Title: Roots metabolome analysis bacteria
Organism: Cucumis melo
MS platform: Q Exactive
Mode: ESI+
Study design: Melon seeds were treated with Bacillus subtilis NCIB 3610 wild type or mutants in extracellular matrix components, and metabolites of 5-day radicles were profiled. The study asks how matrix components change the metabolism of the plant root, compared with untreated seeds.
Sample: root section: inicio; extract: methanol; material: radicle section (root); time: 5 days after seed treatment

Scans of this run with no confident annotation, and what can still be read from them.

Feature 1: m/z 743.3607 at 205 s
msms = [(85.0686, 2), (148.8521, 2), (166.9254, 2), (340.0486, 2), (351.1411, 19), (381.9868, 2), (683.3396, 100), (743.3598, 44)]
C38H56NaO13+; most likely C38H56O13 as [M+Na]+. No structure assigned. Estimated probability 0.87.
Candidates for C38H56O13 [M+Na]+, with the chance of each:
  Cucurbitacin B 2-O-beta-D-glucoside, CC(=O)OC(C)(C)C=CC(=O)C(C)(O)C1C(O)CC2(C)C3CC=C4C(CC(OC5OC(CO)C(O)C(O)C5O)C(=O)C4(C)C)C3(C)C(=O)CC12C 0.30
  CC(=O)OC(C)(C)CCC(=O)C(C)(O)C1C(OC2OC(CO)C(O)C(O)C2O)CC2(C)C3CC=C4C(C=C(O)C(=O)C4(C)C)C3(C)C(=O)CC12C 0.07
  CC(=O)OC(C)(C)C=CC(=O)C(C)(O)C1C(O)CC2(C)C3CC=C4C(CC5OC6OC(CO)C(O)C(O)C6OC5(O)C4(C)C)C3(C)C(=O)CC12C 0.03
  other 0.60
Peak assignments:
  351.1411 C16H24NaO7+
  683.3396 C36H52NaO11+ (loss of C2H4O2)
  743.3598 C38H56NaO13+ precursor

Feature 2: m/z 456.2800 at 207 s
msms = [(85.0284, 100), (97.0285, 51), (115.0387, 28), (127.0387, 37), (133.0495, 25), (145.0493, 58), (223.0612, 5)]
[M+NH4]+ of C20H38O10; a weak lead is CCCCCCCCOC1OC(COC2OC(C)C(O)C(O)C2O)C(O)C(O)C1O or something close to it. Class: Fatty Acyls. Estimated probability 0.52.
Peak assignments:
  85.0284 C4H5O2+
  97.0285 C5H5O2+
  115.0387 C5H7O3+
  127.0387 C6H7O3+
  133.0495 C5H9O4+
  145.0493 C6H9O4+

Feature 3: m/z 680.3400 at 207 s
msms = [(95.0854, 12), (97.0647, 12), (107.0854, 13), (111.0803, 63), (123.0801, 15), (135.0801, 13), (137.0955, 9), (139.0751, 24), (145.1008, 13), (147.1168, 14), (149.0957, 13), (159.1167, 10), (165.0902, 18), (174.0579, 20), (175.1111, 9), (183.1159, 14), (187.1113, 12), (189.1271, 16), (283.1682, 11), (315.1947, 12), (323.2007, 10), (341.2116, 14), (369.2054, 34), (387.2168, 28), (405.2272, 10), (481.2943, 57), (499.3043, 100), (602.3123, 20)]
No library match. No formula scored well. Low-mass fragments fit 159.1167 C12H15+, 147.1168 C11H15+, 145.1008 C11H13+, 135.0801 C9H11O+, 123.0801 C8H11O+, 111.0803 C7H11O+, 107.0854 C8H11+, 97.0647 C6H9O+, 95.0854 C7H11+.

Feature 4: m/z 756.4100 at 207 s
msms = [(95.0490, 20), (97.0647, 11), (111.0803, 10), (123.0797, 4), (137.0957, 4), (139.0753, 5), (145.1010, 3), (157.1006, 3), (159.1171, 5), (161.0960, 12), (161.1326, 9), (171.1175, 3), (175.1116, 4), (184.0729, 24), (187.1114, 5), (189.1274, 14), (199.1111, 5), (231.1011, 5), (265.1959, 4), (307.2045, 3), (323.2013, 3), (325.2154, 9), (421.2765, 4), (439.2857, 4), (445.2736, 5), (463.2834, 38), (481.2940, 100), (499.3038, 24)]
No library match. Tentative formulas, best first: C45H58NO9+ (100% of fragment height). Low-mass fragments fit 161.1326 C12H17+, 159.1171 C12H15+, 111.0803 C7H11O+, 97.0647 C6H9O+, 95.0490 C6H7O+.

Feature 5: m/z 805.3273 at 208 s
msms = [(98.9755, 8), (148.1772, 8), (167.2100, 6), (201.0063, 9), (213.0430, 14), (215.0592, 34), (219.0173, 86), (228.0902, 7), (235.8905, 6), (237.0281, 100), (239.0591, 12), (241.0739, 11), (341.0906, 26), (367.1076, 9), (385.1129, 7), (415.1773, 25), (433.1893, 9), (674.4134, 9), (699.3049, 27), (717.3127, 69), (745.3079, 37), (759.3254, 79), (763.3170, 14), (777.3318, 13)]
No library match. No formula scored well. Neutral losses: CO to 777.3318, C2H2O to 763.3170, C2H4O2 to 745.3079.

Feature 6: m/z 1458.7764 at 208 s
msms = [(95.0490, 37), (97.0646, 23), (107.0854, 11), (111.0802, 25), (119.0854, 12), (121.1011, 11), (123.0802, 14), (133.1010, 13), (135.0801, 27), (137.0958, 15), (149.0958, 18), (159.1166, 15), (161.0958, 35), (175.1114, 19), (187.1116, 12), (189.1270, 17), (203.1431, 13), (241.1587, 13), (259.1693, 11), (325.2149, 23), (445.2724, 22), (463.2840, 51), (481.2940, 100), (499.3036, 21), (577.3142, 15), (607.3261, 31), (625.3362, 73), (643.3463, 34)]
[2M+NH4]+ of C38H56O13; a weak lead is Cucurbitacin B 2-O-beta-D-glucoside, CC(=O)OC(C)(C)C=CC(=O)C(C)(O)C1C(O)CC2(C)C3CC=C4C(CC(OC5OC(CO)C(O)C(O)C5O)C(=O)C4(C)C)C3(C)C(=O)CC12C or something close to it. Class: Steroids and steroid derivatives. This ion alone may not settle the call. Estimated probability 0.56.
Peak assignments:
  95.0490 C6H7O+
  97.0646 C6H9O+
  107.0854 C8H11+
  111.0802 C7H11O+
  119.0854 C9H11+
  121.1011 C9H13+
  123.0802 C8H11O+
  133.1010 C10H13+
  135.0801 C9H11O+
  137.0958 C9H13O+
  149.0958 C10H13O+
  159.1166 C12H15+
  161.0958 C11H13O+
  175.1114 C12H15O+
  187.1116 C13H15O+
  189.1270 C13H17O+
  203.1431 C14H19O+
  241.1587 C17H21O+
  259.1693 C17H23O2+
  325.2149 C22H29O2+
  445.2724 C30H37O3+
  463.2840 C30H39O4+
  481.2940 C30H41O5+
  499.3036 C30H43O6+

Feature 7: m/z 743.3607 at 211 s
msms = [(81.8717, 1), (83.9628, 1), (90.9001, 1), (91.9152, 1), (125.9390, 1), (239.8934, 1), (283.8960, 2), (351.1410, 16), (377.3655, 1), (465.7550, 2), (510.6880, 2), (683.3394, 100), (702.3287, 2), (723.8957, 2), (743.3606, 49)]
C38H56NaO13+; most likely C38H56O13 as [M+Na]+. No structure assigned. This scan alone may not settle the call. Estimated probability 0.82.
Candidates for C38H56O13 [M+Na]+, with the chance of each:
  Cucurbitacin B 2-O-beta-D-glucoside, CC(=O)OC(C)(C)C=CC(=O)C(C)(O)C1C(O)CC2(C)C3CC=C4C(CC(OC5OC(CO)C(O)C(O)C5O)C(=O)C4(C)C)C3(C)C(=O)CC12C 0.30
  CC(=O)OC(C)(C)CCC(=O)C(C)(O)C1C(OC2OC(CO)C(O)C(O)C2O)CC2(C)C3CC=C4C(C=C(O)C(=O)C4(C)C)C3(C)C(=O)CC12C 0.05
  CC(=O)OC(C)(C)C=CC(=O)C(C)(O)C1C(O)CC2(C)C3CC=C4C(CC5OC6OC(CO)C(O)C(O)C6OC5(O)C4(C)C)C3(C)C(=O)CC12C 0.04
  other 0.61
Peak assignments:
  351.1410 C16H24NaO7+
  683.3394 C36H52NaO11+ (loss of C2H4O2)
  743.3606 C38H56NaO13+ precursor

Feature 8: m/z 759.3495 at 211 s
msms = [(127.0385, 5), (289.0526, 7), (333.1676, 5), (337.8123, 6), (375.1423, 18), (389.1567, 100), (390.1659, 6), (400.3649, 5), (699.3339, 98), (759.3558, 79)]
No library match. Tentative formulas, best first: C45H52NaO9+ (88% of fragment height).
